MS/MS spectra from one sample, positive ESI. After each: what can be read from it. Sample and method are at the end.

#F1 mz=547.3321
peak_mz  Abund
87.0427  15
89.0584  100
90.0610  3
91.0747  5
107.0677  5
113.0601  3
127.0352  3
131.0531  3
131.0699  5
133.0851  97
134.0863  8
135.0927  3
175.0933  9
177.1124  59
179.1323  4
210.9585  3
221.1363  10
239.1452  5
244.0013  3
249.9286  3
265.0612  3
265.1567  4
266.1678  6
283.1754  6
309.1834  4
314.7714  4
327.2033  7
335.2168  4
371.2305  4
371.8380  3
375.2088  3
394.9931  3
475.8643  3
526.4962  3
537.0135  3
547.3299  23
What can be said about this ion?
[M+H]+ of C24H50O13, probably dodecaethylene glycol, OCCOCCOCCOCCOCCOCCOCCOCCOCCOCCOCCOCCO. A better scan would help confirm this. Confidence 0.77. Retention time: 1.1 min.
Peaks:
m/z 87.0427 C4H7O2+
m/z 89.0584 C4H9O2+ from *CCOCCO
m/z 91.0747 C4H11O2+ from *CCOCCO
m/z 131.0699 C6H11O3+
m/z 133.0851 C6H13O3+ from *CCOCCOCCO
m/z 221.1363 C10H21O5+ from *CCOCCOCCOCCOCCO
m/z 265.1567 C19H21O+
m/z 547.3299 precursor
Chance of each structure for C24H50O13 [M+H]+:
dodecaethylene glycol, OCCOCCOCCOCCOCCOCCOCCOCCOCCOCCOCCOCCO (77%)
OCCOCCOCCOCCOCCOCCCCOCCOCCOCCOCCOCCOO (5%)
none of these (18%)

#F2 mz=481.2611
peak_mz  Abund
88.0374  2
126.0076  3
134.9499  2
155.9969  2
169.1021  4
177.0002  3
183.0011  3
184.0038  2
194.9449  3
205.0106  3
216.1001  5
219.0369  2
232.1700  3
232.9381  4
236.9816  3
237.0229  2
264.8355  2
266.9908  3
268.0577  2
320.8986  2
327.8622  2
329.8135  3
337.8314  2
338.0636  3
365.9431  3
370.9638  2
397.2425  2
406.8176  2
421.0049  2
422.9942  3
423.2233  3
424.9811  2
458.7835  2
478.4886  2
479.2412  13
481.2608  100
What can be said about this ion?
Tentative composition C20H42NaO11+. This ion alone may not settle the call. Retention time: 1.2 min.

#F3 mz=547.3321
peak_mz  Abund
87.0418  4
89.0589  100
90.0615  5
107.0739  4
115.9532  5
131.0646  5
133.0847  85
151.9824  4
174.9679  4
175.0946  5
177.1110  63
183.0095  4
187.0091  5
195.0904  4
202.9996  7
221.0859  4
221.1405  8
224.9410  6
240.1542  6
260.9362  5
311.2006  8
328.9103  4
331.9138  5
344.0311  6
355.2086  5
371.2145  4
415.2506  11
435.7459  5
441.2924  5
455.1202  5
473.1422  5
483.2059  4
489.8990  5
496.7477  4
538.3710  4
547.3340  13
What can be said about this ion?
[M+H]+ of C24H50O13, probably dodecaethylene glycol, OCCOCCOCCOCCOCCOCCOCCOCCOCCOCCOCCOCCO. Likely class: Organooxygen compounds. Confidence 0.83. Retention time: 1.1 min.
Peaks:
m/z 89.0589 C4H9O2+ from *CCOCCO
m/z 133.0847 C6H13O3+ from *CCOCCOCCO
m/z 175.0946 C8H15O4+
m/z 177.1110 C8H17O4+ from *CCOCCOCCOCCO
m/z 415.2506 C18H39O10+ from *OCCOCCOCCOCCOCCOCCOCCOCCOCCO
m/z 547.3340 precursor
Chance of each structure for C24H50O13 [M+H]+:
dodecaethylene glycol, OCCOCCOCCOCCOCCOCCOCCOCCOCCOCCOCCOCCO (83%)
OCCOCCOCCOCCOCCOCCCCOCCOCCOCCOCCOCCOO (4%)
none of these (13%)

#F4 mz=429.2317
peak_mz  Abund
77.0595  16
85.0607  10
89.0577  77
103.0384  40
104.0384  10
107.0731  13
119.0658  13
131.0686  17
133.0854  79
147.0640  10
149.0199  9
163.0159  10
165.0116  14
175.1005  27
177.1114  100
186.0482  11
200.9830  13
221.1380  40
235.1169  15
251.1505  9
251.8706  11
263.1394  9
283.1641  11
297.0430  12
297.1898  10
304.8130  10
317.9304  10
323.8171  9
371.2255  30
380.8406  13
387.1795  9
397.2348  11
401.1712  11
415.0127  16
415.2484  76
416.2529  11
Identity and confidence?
The ion is C18H37O11+. Retention time: 1.3 min.

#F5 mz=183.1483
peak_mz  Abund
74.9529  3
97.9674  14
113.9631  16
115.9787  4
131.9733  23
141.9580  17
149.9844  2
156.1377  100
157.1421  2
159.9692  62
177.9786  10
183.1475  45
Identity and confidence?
C10H19N2O+; most likely C10H18N2O as [M+H]+. No structure assigned. Retention time: 1.2 min.

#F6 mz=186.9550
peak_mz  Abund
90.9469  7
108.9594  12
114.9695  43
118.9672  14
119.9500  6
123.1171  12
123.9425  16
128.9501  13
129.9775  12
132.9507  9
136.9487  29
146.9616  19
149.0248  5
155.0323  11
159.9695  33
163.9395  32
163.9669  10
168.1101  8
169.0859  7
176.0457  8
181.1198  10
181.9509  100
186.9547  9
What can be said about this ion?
Likely inorganic or metal-containing ion. Confidence 0.65. Retention time: 1.2 min.

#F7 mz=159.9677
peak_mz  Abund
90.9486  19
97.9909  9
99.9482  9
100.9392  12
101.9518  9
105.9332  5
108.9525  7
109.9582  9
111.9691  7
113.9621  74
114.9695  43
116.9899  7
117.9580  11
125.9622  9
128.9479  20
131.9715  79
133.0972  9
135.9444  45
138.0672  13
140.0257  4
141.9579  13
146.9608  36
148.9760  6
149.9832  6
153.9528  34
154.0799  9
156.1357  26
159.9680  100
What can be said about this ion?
Likely inorganic or metal-containing ion. Confidence 0.65. Retention time: 1.3 min.

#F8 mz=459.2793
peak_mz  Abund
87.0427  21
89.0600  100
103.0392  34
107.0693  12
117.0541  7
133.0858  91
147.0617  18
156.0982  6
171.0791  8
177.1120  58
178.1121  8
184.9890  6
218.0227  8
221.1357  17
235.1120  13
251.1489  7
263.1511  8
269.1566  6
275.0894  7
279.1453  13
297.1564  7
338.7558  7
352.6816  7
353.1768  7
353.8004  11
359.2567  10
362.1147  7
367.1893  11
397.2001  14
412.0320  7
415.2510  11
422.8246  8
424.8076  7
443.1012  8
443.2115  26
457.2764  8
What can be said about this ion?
[M+H]+ of C20H42O11, probably decaethylene glycol, OCCOCCOCCOCCOCCOCCOCCOCCOCCOCCO. Likely class: Organooxygen compounds. Confidence 0.79. Retention time: 1.6 min.
Peaks:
m/z 87.0427 C4H7O2+
m/z 89.0600 C4H9O2+ from *CCOCCO
m/z 107.0693 C4H11O3+ from *OCCOCCO
m/z 117.0541 C5H9O3+
m/z 133.0858 C6H13O3+ from *CCOCCOCCO
m/z 171.0791 C12H11O+
m/z 221.1357 C10H21O5+ from *CCOCCOCCOCCOCCO
m/z 269.1566 C11H25O7+ (C9H18O4 lost)
m/z 415.2510 C18H39O10+ (C2H4O lost)
Chance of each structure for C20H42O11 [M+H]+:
decaethylene glycol, OCCOCCOCCOCCOCCOCCOCCOCCOCCOCCO (79%)
none of these (21%)

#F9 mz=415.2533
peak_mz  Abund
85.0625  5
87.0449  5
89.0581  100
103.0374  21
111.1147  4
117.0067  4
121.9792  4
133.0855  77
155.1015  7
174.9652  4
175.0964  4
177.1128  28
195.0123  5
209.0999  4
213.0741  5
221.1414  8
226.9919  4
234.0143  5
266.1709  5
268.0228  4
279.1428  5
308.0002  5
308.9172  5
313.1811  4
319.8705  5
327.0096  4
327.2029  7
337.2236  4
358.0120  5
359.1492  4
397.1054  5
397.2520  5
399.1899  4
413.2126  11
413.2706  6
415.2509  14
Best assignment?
[M+H]+ of C18H38O10, probably Nonaethylene glycol, OCCOCCOCCOCCOCCOCCOCCOCCOCCO. Likely class: Organooxygen compounds. Confidence 0.82. Retention time: 1.1 min.
Peaks:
m/z 89.0581 C4H9O2+ from *CCOCCO
m/z 103.0374 C4H7O3+
m/z 133.0855 C6H13O3+ from *CCOCCOCCO
m/z 195.0123 C5H7O8+
m/z 213.0741 C10H13O5+
m/z 415.2509 precursor
Chance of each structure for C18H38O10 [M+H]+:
Nonaethylene glycol, OCCOCCOCCOCCOCCOCCOCCOCCOCCO (82%)
OCCOCCOCCOCC(COCCO)COCCOCCOCCO (4%)
OCCOCCOCCOCCOCCOCC(O)CCC(CO)(CO)CO (3%)
none of these (11%)

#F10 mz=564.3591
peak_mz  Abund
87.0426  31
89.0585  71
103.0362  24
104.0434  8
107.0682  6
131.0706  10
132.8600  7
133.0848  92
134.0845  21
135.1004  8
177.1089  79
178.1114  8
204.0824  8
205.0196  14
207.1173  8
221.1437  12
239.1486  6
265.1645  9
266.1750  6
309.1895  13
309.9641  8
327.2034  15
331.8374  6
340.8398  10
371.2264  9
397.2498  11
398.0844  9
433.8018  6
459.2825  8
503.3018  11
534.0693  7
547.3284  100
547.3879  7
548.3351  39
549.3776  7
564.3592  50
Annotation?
Mass differences fit NH3 to 547.3284. Small ions: 135.1004 C6H15O3+, 133.0848 C6H13O3+, 89.0585 C4H9O2+, 87.0426 C4H7O2+. Often a marker: 133.0848 (polyethylene glycol unit), 89.0585 (polyethylene glycol unit); isomers are possible. Retention time: 1.1 min.

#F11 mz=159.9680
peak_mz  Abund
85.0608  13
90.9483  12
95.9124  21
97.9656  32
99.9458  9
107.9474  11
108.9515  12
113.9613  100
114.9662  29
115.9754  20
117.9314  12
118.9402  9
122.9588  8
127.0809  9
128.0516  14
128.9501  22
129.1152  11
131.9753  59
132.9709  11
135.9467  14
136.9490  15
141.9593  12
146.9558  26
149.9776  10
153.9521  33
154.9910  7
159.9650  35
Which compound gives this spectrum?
Likely inorganic or metal-containing ion. Confidence 0.80. Retention time: 1.4 min.

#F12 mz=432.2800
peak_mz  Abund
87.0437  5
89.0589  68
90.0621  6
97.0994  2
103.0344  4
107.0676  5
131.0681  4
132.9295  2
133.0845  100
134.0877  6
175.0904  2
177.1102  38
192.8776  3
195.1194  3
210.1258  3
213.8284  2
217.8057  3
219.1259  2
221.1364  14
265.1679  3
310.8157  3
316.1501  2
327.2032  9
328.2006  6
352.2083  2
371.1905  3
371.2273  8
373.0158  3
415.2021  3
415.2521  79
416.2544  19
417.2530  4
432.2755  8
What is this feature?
[M+NH4]+ of C18H38O10, probably Nonaethylene glycol, OCCOCCOCCOCCOCCOCCOCCOCCOCCO. Confidence 0.84. Retention time: 1.4 min.
Peaks:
m/z 87.0437 C4H7O2+
m/z 89.0589 C4H9O2+ from *CCOCCO
m/z 133.0845 C6H13O3+ from *CCOCCOCCO
m/z 177.1102 C8H17O4+ from *CCOCCOCCOCCO
m/z 221.1364 C10H21O5+ from *CCOCCOCCOCCOCCO
m/z 415.2521 C18H39O10+ (NH3 lost)
m/z 432.2755 precursor
Chance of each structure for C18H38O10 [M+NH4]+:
Nonaethylene glycol, OCCOCCOCCOCCOCCOCCOCCOCCOCCO (84%)
none of these (16%)

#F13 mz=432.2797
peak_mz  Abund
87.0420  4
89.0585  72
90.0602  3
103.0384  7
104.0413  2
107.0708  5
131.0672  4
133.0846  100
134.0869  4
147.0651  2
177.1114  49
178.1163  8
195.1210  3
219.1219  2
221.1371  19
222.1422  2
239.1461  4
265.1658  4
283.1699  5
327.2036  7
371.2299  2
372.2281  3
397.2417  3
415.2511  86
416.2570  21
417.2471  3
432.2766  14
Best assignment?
[M+NH4]+ of C18H38O10, probably Nonaethylene glycol, OCCOCCOCCOCCOCCOCCOCCOCCOCCO. Confidence 0.85. Retention time: 1.4 min.
Peaks:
m/z 89.0585 C4H9O2+ from *CCOCCO
m/z 103.0384 C4H7O3+
m/z 133.0846 C6H13O3+ from *CCOCCOCCO
m/z 177.1114 C8H17O4+ from *CCOCCOCCOCCO
m/z 221.1371 C10H21O5+ from *CCOCCOCCOCCOCCO
m/z 239.1461 C10H23O6+ from *OCCOCCOCCOCCOCCO
m/z 415.2511 C18H39O10+ (NH3 lost)
m/z 432.2766 precursor
Chance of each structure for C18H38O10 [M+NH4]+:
Nonaethylene glycol, OCCOCCOCCOCCOCCOCCOCCOCCOCCO (85%)
none of these (15%)

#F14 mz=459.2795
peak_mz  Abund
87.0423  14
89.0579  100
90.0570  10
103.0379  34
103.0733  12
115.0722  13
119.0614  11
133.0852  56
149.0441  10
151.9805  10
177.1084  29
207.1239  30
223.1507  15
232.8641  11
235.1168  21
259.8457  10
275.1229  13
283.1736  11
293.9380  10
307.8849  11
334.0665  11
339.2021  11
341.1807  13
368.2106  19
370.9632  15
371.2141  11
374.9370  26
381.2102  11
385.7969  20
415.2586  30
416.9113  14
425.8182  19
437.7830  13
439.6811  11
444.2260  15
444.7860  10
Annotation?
The ion is C20H43O11+. A better scan would help confirm this. Much of the strong signal is not assigned to this ion. Retention time: 1.6 min.

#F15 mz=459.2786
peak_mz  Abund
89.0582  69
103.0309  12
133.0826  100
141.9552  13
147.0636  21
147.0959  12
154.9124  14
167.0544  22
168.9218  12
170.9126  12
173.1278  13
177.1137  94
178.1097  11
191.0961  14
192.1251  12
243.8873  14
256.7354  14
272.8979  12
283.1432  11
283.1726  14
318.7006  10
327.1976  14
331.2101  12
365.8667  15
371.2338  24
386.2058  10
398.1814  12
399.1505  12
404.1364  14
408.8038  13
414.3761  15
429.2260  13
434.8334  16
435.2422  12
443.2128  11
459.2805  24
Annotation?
The ion is C20H43O11+. Much of the strong signal is not assigned to this ion. Retention time: 1.6 min.

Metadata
Source: Homo sapiens
Acquired on: maXis
Sample: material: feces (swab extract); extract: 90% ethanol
Study: AMG 500 09202016
